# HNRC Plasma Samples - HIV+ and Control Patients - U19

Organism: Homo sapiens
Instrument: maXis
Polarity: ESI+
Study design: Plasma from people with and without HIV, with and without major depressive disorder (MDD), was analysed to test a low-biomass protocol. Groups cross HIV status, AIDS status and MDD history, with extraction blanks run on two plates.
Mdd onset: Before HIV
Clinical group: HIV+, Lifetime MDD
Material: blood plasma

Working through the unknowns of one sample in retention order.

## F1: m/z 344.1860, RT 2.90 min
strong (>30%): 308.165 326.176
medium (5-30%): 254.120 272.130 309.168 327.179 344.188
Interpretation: Precursor loses H2O to 326.176, 2 H2O to 308.165.

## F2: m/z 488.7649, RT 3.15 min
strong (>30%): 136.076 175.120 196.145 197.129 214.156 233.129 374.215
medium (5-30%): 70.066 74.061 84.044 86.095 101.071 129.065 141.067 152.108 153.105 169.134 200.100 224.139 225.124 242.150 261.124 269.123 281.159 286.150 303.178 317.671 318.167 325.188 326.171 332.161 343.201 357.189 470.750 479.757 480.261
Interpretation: Fragments with one fitting formula: 169.134 C9H17N2O+, 136.076 C8H10NO+, 101.071 C4H9N2O+, 84.044 C4H6NO+. Possible markers: 136.076 (tyrosine immonium), 84.044 (glutamate or glutamine fragment).

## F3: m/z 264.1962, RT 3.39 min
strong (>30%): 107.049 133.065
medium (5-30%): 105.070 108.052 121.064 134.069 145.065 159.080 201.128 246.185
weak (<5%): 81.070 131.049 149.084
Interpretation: Likely Desvenlafaxine, CN(C)CC(c1ccc(O)cc1)C1(O)CCCCC1 (C16H25NO2, [M+H]+). Likely class: Organooxygen compounds. Confidence 0.86.
Structure candidates for C16H25NO2 [M+H]+, most likely first: Desvenlafaxine, CN(C)CC(c1ccc(O)cc1)C1(O)CCCCC1 0.86; not listed 0.14
Annotated peaks: 81.070 C6H9+; 105.070 C8H9+; 107.049 C7H7O+; 121.064 C8H9O+; 131.049 C9H7O+; 133.065 C9H9O+; 145.065 C10H9O+; 201.128 C14H17O+ loss of C2H9NO; 246.185 C16H24NO+ loss of H2O

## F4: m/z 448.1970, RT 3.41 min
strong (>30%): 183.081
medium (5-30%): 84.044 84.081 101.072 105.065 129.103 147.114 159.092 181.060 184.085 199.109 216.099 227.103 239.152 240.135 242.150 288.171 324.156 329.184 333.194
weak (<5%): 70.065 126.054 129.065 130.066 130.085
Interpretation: Fragments with one fitting formula: 159.092 C10H11N2+, 129.103 C6H13N2O+, 101.072 C4H9N2O+, 84.081 C5H10N+. Possible markers: 159.092 (tryptophan immonium).

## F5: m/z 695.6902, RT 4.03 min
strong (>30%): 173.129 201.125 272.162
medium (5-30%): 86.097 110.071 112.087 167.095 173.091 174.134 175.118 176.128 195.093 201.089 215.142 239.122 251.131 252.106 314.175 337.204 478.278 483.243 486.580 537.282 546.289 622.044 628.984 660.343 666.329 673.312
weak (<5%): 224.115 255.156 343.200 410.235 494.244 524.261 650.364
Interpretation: Fragments with one fitting formula: 173.129 C8H17N2O2+, 112.087 C5H10N3+, 110.071 C5H8N3+, 86.097 C5H12N+. Possible markers: 110.071 (histidine immonium), 86.097 (leucine or isoleucine immonium).

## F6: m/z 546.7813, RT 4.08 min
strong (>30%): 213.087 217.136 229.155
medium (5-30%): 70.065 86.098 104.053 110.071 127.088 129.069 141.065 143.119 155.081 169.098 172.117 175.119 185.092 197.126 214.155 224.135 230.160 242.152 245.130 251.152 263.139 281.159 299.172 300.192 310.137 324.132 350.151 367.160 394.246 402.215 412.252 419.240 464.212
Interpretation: Fragments with one fitting formula: 169.098 C8H13N2O2+, 110.071 C5H8N3+, 70.065 C4H8N+. Possible markers: 110.071 (histidine immonium), 70.065 (proline immonium).

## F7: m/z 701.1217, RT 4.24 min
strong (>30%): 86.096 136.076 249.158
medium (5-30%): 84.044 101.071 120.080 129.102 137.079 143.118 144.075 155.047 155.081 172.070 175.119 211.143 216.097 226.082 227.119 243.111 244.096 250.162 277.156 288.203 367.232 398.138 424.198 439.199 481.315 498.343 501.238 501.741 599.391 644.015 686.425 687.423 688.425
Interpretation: Fragments with one fitting formula: 143.118 C7H15N2O+, 136.076 C8H10NO+, 129.102 C6H13N2O+, 101.071 C4H9N2O+. Possible markers: 136.076 (tyrosine immonium).

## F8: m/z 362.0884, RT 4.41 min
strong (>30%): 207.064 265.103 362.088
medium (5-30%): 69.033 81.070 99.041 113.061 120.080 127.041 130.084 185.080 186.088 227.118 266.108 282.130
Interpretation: topiramate, CC1(C)OC2COC3(COS(N)(=O)=O)OC(C)(C)OC3C2O1 or a close isomer (C12H21NO8S, [M+Na]+).

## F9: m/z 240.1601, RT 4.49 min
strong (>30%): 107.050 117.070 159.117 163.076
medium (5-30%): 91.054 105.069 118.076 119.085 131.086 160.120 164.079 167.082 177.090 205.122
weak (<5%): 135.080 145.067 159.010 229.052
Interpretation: [M+NH4]+ of C13H18O3; best candidate, uncertain: 2-Hydroxyibuprofen, CC(C(=O)O)c1ccc(CC(C)(C)O)cc1. Likely class: Phenylpropanoic acids. Confidence 0.65.
Structure candidates for C13H18O3 [M+NH4]+, most likely first: 2-Hydroxyibuprofen, CC(C(=O)O)c1ccc(CC(C)(C)O)cc1 0.65; 3-Hydroxyibuprofen, CC(CO)Cc1ccc(C(C)C(=O)O)cc1 0.04; 1-Hydroxyibuprofen, CC(C(=O)O)c1ccc(C(O)C(C)C)cc1 0.04; not listed 0.27
Annotated peaks: 91.054 C7H7+; 105.069 C8H9+; 107.050 C7H7O+; 117.070 C9H9+; 119.085 C9H11+; 131.086 C10H11+; 135.080 C9H11O+; 159.117 C12H15+ loss of CH7NO3; 163.076 C10H11O2+ loss of C3H11NO; 205.122 C13H17O2+ loss of H2O + NH3

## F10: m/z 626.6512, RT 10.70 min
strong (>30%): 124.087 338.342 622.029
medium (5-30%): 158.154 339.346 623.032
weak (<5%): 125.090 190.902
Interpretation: Fragments with one fitting formula: 158.154 C9H20NO+, 124.087 C6H10N3+.
